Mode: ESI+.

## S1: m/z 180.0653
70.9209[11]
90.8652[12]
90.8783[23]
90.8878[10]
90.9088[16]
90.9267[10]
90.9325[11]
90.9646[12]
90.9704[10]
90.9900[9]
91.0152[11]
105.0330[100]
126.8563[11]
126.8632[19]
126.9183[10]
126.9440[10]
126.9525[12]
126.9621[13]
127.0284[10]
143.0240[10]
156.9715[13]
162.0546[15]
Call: [M+H]+ of C9H9NO3; best candidate, uncertain: Hippuric acid, O=C(O)CNC(=O)c1ccccc1. Much of the strong signal is not assigned to this ion. RT = 1.2 min

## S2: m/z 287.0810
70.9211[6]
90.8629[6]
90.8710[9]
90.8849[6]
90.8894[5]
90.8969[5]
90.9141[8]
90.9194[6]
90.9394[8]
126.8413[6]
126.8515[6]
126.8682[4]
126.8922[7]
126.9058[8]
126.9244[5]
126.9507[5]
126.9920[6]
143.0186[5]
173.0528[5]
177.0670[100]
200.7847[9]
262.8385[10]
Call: Ion formula probably C9H21O6P2+. This scan alone may not settle the call. RT = 1.2 min.
Chance of each structure for C9H20O6P2 [M+H]+: CCC1(COP(C)(=O)OC)COP(C)(=O)OC1: 0.24; something else: 0.76
Peaks: m/z 177.0670 C7H14O3P+ (loss of C2H7O3P)

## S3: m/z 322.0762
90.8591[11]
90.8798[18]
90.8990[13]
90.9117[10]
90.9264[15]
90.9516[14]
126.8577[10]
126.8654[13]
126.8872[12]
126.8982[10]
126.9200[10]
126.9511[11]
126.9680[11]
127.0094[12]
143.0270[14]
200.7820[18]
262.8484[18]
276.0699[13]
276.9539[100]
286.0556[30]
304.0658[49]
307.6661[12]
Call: Composition C11H16NO10+; not identified further. This scan alone may not settle the call. Much of the strong signal is not assigned to this ion. RT = 1.3 min

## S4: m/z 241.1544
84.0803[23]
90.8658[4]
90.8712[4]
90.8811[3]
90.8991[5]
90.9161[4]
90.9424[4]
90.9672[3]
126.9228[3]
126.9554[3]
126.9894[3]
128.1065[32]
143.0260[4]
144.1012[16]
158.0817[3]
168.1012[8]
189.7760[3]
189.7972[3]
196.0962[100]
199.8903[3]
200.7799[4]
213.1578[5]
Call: Composition C12H21N2O3+; not identified further. This scan alone may not settle the call. RT = 1.5 min.
Peaks: m/z 84.0803 C5H10N+ (loss of C7H11NO3); m/z 128.1065 C7H14NO+ (loss of C5H7NO2); m/z 144.1012 C7H14NO2+ (loss of C5H7NO); m/z 168.1012 C9H14NO2+ (loss of C3H7NO); m/z 196.0962 C10H14NO3+ (loss of C2H7N)

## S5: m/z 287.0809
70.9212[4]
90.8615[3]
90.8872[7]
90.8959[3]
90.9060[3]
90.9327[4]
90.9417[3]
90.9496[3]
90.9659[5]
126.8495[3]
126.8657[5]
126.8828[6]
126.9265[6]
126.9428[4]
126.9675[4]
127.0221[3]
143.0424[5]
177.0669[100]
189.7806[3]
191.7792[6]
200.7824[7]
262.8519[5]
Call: Ion formula probably C9H21O6P2+. This scan alone may not settle the call. RT = 2.0 min.
Chance of each structure for C9H20O6P2 [M+H]+: CCC1(COP(C)(=O)OC)COP(C)(=O)OC1: 0.24; something else: 0.76
Peaks: m/z 177.0669 C7H14O3P+ (loss of C2H7O3P)

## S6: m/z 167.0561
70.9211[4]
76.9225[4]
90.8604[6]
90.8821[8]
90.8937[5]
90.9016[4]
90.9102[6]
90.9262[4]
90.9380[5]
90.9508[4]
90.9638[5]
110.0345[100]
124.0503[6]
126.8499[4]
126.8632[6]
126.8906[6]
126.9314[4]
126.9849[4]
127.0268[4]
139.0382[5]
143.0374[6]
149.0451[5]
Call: [M+H]+ of C6H6N4O2; best candidate, uncertain: 1-Methylxanthine, Cn1c(=O)[nH]c2nc[nH]c2c1=O. RT = 2.0 min.
Chance of each structure for C6H6N4O2 [M+H]+: 1-Methylxanthine, Cn1c(=O)[nH]c2nc[nH]c2c1=O: 0.56; 5-hydroxy-4,7-dihydro-1H-imidazo[4,5-e][1,4]diazepin-8-one, O=C1NC=C(O)Nc2nc[nH]c21: 0.16; 2,4-dihydro-1H-pyrimido[2,1-c][1,2,4]triazine-3,6-dione, O=C1Cn2c(nccc2=O)NN1: 0.07; something else: 0.21
Peaks: m/z 110.0345 C4H4N3O+ (loss of C2H3NO); m/z 124.0503 C5H6N3O+ (loss of HNCO); m/z 149.0451 C6H5N4O+ (loss of H2O)

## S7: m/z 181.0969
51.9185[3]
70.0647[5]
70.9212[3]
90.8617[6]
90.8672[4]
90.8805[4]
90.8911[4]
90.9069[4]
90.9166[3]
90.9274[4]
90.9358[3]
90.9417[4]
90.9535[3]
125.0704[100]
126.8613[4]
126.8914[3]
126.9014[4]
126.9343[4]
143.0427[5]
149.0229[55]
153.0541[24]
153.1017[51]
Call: Ion formula probably C9H13N2O2+. Another ion of the same compound would help confirm this. RT = 2.0 min.
Peaks: m/z 70.0647 C4H8N+ (loss of C5H5NO2); m/z 125.0704 C6H9N2O+ (loss of C3H4O); m/z 153.1017 C8H13N2O+ (loss of CO)

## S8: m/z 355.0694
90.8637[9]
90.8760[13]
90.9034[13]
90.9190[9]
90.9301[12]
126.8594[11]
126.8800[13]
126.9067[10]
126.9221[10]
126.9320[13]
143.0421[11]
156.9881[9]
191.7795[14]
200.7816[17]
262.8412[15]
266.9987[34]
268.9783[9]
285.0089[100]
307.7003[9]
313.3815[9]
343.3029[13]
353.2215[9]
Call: Reads as inorganic or metal-containing ion. RT = 2.0 min

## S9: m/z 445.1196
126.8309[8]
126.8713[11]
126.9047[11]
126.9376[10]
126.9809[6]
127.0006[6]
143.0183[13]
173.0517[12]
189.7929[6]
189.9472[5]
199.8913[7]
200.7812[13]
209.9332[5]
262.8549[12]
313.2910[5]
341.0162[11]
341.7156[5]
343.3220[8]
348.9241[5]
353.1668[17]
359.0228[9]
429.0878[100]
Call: Reads as siloxane background ion. This scan alone may not settle the call. RT = 2.2 min

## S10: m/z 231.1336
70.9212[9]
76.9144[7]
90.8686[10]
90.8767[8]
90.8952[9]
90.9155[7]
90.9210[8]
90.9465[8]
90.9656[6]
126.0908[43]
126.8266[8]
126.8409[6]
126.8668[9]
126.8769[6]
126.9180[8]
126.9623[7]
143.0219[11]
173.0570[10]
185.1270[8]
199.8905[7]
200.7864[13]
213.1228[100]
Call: C10H19N2O4+; most likely C10H18N2O4 as [M+H]+. No structure assigned. RT = 2.2 min.
Chance of each structure for C10H18N2O4 [M+H]+: CC(=O)NC1CN2CCC(O)C2C(O)C1O: 0.20; 2-amino-4-morpholin-4-yl-6,8-dioxabicyclo[3.2.1]octan-3-ol, NC1C2COC(O2)C(N2CCOCC2)C1O: 0.07; something else: 0.73
Peaks: m/z 126.0908 C7H12NO+ (loss of C3H7NO3); m/z 143.0219 C5H5NO4+•; m/z 213.1228 C10H17N2O3+ (loss of H2O)

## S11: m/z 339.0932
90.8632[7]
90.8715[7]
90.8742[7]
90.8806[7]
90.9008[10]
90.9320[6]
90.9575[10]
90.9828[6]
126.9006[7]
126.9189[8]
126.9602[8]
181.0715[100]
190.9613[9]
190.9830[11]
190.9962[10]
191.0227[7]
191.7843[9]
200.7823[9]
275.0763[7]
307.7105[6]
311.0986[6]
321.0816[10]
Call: Ion formula probably C13H15N4O7+. RT = 2.5 min.
Peaks: m/z 181.0715 C7H9N4O2+ (loss of C6H6O5); m/z 275.0763 C12H11N4O4+ (loss of CH2O2 + H2O); m/z 311.0986 C12H15N4O6+ (loss of CO); m/z 321.0816 C13H13N4O6+ (loss of H2O)

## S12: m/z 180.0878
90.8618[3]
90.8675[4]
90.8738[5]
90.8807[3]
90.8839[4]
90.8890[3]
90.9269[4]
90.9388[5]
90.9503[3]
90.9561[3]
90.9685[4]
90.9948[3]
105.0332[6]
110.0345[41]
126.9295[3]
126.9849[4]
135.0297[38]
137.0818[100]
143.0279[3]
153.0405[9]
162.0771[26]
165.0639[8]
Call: [M+H]+ of C7H9N5O; best candidate, uncertain: CN(C)c1nc2nc[nH]c2c(=O)[nH]1. RT = 2.8 min.
Chance of each structure for C7H9N5O [M+H]+: CN(C)c1nc2nc[nH]c2c(=O)[nH]1: 0.60; 6-(dimethylamino)-3,7-dihydropurin-2-one, CN(C)c1nc(=O)[nH]c2nc[nH]c12: 0.04; something else: 0.36
Peaks: m/z 110.0345 C4H4N3O+ (loss of C3H6N2); m/z 135.0297 C5H3N4O+ (loss of C2H7N); m/z 137.0818 C6H9N4+ (loss of HNCO); m/z 162.0771 C7H8N5+ (loss of H2O)

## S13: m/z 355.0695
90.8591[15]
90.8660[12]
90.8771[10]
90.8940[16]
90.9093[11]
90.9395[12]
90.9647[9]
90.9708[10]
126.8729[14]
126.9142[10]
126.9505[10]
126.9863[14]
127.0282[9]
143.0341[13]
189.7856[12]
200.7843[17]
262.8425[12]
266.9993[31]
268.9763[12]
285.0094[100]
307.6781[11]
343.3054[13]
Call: Reads as inorganic or metal-containing ion. RT = 2.9 min

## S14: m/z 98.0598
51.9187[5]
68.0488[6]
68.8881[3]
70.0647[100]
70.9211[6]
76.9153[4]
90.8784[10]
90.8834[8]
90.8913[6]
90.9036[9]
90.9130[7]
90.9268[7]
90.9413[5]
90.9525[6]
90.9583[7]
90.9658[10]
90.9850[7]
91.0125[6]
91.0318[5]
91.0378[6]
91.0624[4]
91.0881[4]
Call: Ion formula probably C5H8NO+. RT = 3.2 min.
Peaks: m/z 68.0488 C4H6N+ (loss of CH2O); m/z 70.0647 C4H8N+ (loss of CO)

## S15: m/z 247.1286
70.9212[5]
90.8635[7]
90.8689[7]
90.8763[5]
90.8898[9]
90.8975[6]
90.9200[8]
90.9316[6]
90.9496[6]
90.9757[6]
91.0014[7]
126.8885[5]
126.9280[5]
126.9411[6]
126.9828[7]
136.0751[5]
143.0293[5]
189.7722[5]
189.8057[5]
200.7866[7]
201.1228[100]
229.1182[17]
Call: C10H19N2O5+; most likely C10H18N2O5 as [M+H]+. No structure assigned. Likely class: Carboxylic acids and derivatives. RT = 3.3 min.
Peaks: m/z 91.0014 C2H3O4+ (loss of C8H16N2O); m/z 136.0751 C8H10NO+ (loss of C2H9NO4); m/z 201.1228 C9H17N2O3+ (loss of CH2O2); m/z 229.1182 C10H17N2O4+ (loss of H2O)

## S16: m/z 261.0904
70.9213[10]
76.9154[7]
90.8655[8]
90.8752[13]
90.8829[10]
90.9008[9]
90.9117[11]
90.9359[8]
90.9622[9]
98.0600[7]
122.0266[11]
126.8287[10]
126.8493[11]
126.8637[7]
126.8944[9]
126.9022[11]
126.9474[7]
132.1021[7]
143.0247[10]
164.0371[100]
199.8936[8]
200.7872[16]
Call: Formula: undetermined. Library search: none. RT = 3.8 min

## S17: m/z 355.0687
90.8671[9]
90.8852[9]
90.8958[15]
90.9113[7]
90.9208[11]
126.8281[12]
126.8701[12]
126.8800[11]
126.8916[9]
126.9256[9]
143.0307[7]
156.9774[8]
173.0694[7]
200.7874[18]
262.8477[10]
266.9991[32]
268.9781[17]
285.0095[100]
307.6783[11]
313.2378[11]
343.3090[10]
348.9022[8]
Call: Reads as inorganic or metal-containing ion. RT = 3.8 min

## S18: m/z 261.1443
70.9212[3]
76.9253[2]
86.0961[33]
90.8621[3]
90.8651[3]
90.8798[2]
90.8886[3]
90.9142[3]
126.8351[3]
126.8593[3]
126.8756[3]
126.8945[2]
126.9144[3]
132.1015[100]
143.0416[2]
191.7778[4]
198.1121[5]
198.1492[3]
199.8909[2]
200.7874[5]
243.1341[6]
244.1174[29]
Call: [M+H]+ of C11H20N2O5; a weak lead is gamma-Glutamylleucine, CC(C)CC(NC(=O)CCC(N)C(=O)O)C(=O)O or something close to it. Likely class: Carboxylic acids and derivatives. RT = 3.8 min.
Chance of each structure for C11H20N2O5 [M+H]+: gamma-Glutamylleucine, CC(C)CC(NC(=O)CCC(N)C(=O)O)C(=O)O: 0.40; gamma-Glu-Ile, CCC(C)C(NC(=O)CCC(N)C(=O)O)C(=O)O: 0.27; something else: 0.33
Peaks: m/z 86.0961 C5H12N+ (loss of C6H9NO5); m/z 132.1015 C6H14NO2+ (loss of C5H7NO3); m/z 198.1121 C10H16NO3+ (loss of CH5NO2); m/z 243.1341 C11H19N2O4+ (loss of H2O); m/z 244.1174 C11H18NO5+ (loss of NH3)

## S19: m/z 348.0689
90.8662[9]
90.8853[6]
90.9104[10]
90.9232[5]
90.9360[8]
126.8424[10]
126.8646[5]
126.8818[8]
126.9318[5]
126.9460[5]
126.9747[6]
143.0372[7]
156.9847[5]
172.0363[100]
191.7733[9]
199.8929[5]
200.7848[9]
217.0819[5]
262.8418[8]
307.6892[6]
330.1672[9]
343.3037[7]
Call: Reads as inorganic or metal-containing ion. RT = 3.8 min

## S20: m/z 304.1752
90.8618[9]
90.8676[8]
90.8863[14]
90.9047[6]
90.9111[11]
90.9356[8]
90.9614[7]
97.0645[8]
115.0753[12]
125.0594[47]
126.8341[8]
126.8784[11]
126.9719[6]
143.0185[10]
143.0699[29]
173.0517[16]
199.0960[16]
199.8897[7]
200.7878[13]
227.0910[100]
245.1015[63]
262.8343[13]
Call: Ion formula probably C14H26NO6+. This scan alone may not settle the call. RT = 3.9 min.
Peaks: m/z 97.0645 C6H9O+; m/z 115.0753 C6H11O2+ (loss of C8H15NO4); m/z 125.0594 C7H9O2+ (loss of C7H17NO4); m/z 143.0699 C7H11O3+ (loss of C7H15NO3); m/z 199.0960 C10H15O4+ (loss of C4H11NO2); m/z 227.0910 C11H15O5+ (loss of C3H11NO); m/z 245.1015 C11H17O6+ (loss of C3H9N)

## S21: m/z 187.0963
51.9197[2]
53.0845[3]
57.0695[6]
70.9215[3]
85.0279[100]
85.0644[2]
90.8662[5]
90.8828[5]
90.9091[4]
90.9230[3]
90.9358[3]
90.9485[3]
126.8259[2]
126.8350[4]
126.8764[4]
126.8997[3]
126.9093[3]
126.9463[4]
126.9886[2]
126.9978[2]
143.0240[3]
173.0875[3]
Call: C9H15O4+; most likely C9H14O4 as [M+H]+. No structure assigned. RT = 4.4 min.
Peaks: m/z 57.0695 C4H9+ (loss of C5H6O4); m/z 85.0279 C4H5O2+ (loss of C5H10O2)

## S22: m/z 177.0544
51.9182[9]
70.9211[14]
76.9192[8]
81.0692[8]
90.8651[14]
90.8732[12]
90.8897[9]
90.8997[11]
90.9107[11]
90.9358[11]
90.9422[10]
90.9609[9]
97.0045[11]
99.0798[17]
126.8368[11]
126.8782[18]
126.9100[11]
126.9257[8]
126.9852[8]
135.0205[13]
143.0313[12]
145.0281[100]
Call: C10H9O3+; most likely C10H8O3 as [M+H]+. No structure assigned. Much of the strong signal is not assigned to this ion. RT = 4.5 min

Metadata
Organism: Homo sapiens
MS platform: LTQ Orbitrap
Method: positive ionization, DDA, LTQ Orbitrap
Treatment: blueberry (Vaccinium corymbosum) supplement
Material: urine
Time: 360 min
Data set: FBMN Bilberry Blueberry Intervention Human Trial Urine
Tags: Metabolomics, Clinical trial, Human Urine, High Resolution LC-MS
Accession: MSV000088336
